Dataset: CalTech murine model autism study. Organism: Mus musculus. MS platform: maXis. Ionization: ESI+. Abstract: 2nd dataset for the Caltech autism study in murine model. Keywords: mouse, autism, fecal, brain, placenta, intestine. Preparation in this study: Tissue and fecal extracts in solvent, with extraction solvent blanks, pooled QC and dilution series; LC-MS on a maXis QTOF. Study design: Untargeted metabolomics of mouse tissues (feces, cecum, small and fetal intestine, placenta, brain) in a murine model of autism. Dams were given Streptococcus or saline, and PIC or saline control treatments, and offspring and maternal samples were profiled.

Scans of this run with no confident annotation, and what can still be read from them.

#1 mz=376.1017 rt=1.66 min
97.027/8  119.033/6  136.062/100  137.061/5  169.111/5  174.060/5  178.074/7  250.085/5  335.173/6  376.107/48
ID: Likely formula C12H18N5O7P ([M+H]+, ion C12H19N5O7P+). Likely class: Purine nucleotides. Confidence 0.90.
Candidates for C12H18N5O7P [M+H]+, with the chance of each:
CCOP(=O)(O)OCC1OC(n2cnc3c(N)ncnc32)C(O)C1O 0.26
something else 0.74

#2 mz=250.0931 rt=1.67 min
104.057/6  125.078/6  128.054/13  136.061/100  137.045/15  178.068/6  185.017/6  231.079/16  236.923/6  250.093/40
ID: Ion formula probably C10H12N5O3+. Confidence 0.61.
Candidates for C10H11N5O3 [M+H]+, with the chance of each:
Nc1ncnc2c1ncn2C1OC(CO)C2OC21 0.05
3-(6-aminopurin-9-yl)-2-oxabicyclo[3.1.0]hexane-4,5-diol, Nc1ncnc2c1ncn2C1OC2CC2(O)C1O 0.03
3-(6-aminopurin-9-yl)-2-oxabicyclo[3.1.0]hexane-4,6-diol, Nc1ncnc2c1ncn2C1OC2C(O)C2C1O 0.03
something else 0.89

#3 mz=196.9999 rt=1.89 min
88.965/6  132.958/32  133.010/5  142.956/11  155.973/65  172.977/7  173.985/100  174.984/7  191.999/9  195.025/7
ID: Likely inorganic or metal-containing ion. Confidence 0.80.

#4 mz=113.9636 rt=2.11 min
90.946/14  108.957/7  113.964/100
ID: Probably not a sample metabolite as such: iron adduct ion, FeC2H4NO+. A better scan would help confirm this. Confidence 0.93.

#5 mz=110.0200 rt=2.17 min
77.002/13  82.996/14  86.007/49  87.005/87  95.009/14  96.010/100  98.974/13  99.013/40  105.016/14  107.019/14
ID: Probably not a sample metabolite as such: magnesium adduct ion, MgC2H7O2Na+. A better scan would help confirm this. Confidence 0.78.

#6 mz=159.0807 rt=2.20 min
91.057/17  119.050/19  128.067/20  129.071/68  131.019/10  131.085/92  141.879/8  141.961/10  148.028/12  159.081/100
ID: Precursor loses CO to 131.085, CH2O to 129.071. Likely formula C11H10O ([M+H]+, ion C11H11O+). A better scan would help confirm this. Confidence 0.77.
Candidates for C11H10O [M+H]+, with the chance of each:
2-naphthalenemethanol, OCc1ccc2ccccc2c1 0.18
something else 0.82

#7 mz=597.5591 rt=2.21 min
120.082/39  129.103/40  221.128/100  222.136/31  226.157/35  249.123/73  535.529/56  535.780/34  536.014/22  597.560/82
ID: Small ions: 129.103 C6H13N2O+, 120.082 C8H10N+. Ranked ion formulas (unconfirmed): C36H73N2O4+ (71% of fragment height).

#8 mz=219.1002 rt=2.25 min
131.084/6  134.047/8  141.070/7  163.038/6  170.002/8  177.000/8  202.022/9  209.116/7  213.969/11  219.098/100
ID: Precursor loses C4H8 to 163.038. Ion formula probably C11H16NaO3+. A better scan would help confirm this.
